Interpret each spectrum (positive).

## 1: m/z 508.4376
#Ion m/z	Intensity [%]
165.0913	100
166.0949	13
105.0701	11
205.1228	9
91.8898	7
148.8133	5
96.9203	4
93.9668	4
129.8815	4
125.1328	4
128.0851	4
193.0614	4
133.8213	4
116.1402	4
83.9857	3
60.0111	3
Likely formula C31H54O4 ([M+NH4]+, ion C31H58NO4+). Class: Prenol lipids. A better scan would help confirm this. Observed at 6.1 min.
Peaks: 105.0701 C8H9+ | 125.1328 C9H17+ | 165.0913 C10H13O2+ | 205.1228 C13H17O2+

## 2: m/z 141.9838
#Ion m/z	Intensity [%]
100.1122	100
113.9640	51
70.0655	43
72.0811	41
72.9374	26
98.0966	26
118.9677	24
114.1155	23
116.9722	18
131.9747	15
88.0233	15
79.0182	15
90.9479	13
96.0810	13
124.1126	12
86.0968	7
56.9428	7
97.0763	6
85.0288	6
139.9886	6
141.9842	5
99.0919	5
Small ions: 79.0182 C5H3O+. Observed at 6.1 min.

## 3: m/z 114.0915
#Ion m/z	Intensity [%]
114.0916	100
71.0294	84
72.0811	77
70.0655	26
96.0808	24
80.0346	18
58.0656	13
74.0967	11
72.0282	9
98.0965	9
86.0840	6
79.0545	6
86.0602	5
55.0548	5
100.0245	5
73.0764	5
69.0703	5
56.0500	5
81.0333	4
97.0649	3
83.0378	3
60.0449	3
Likely formula C6H11NO ([M+H]+, ion C6H12NO+). Observed at 6.0 min.
Peaks: 55.0548 C4H7+ (loss of C2H5NO) | 56.0500 C3H6N+ (loss of C3H6O) | 58.0656 C3H8N+ (loss of C3H4O) | 69.0703 C5H9+ (loss of CH3NO) | 70.0655 C4H8N+ (loss of C2H4O) | 72.0811 C4H10N+ (loss of C2H2O) | 79.0545 C6H7+ (loss of H2O + NH3) | 86.0602 C4H8NO+ (loss of C2H4) | 96.0808 C6H10N+ (loss of H2O) | 114.0916 C6H12NO+ (precursor)

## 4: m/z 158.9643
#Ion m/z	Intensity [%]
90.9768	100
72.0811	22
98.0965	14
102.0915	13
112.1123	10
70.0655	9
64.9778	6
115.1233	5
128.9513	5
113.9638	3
No confident match or formula. Observed at 6.2 min.

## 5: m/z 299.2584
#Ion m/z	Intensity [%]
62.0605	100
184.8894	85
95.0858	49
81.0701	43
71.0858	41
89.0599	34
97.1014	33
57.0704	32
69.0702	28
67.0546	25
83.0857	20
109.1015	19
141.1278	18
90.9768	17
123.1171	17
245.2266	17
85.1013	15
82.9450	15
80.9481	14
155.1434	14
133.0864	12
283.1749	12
Composition C18H35O3+; not identified further. Observed at 6.2 min.
Ranked candidates for C18H34O3 [M+H]+: 10-Oxooctadecanoic acid, CCCCCCCCC(=O)CCCCCCCCC(=O)O (12%) | FA 18:1+1O, CCCCCCCCC1OC1CCCCCCCC(=O)O (7%) | none of these (81%)
Peaks: 57.0704 C4H9+ | 67.0546 C5H7+ | 69.0702 C5H9+ | 71.0858 C5H11+ | 81.0701 C6H9+ | 83.0857 C6H11+ | 85.1013 C6H13+ | 95.0858 C7H11+ | 97.1014 C7H13+ | 109.1015 C8H13+ (loss of C10H22O3) | 123.1171 C9H15+ (loss of C9H20O3) | 141.1278 C9H17O+ (loss of C9H18O2) | 155.1434 C10H19O+ (loss of C8H16O2) | 245.2266 C18H29+ (loss of 3 H2O)

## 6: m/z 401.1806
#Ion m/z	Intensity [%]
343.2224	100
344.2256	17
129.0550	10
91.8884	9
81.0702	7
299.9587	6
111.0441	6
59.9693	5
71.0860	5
Small ions: 129.0550 C6H9O3+, 111.0441 C6H7O2+, 81.0702 C6H9+, 71.0860 C5H11+. Observed at 6.1 min.

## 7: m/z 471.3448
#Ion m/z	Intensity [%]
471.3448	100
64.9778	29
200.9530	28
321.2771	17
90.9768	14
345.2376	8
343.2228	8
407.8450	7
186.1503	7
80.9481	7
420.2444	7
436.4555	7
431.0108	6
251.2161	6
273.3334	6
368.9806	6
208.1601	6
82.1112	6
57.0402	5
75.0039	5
Composition C28H48NaO4+; not identified further. This ion alone may not settle the call. Observed at 6.2 min.

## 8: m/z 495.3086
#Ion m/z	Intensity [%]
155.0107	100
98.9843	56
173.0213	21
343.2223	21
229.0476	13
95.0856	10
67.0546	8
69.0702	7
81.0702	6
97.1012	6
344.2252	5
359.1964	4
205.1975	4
Likely formula C24H47O8P ([M+H]+, ion C24H48O8P+). Class: Glycerophospholipids. Observed at 6.1 min.
Peaks: 67.0546 C5H7+ | 69.0702 C5H9+ | 81.0702 C6H9+ | 95.0856 C7H11+ | 97.1012 C7H13+ | 98.9843 H4O4P+ | 155.0107 C3H8O5P+ | 173.0213 C3H10O6P+ | 229.0476 C6H14O7P+

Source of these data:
Sample origin: Homo sapiens
Instrument: Q Exactive
Study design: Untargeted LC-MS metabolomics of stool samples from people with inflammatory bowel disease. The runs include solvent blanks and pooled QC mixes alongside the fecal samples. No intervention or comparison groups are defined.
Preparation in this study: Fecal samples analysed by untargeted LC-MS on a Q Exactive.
Material: feces
Clinical group: inflammatory bowel disease
Project: IBD Stool Samples Metabolomics
Tags: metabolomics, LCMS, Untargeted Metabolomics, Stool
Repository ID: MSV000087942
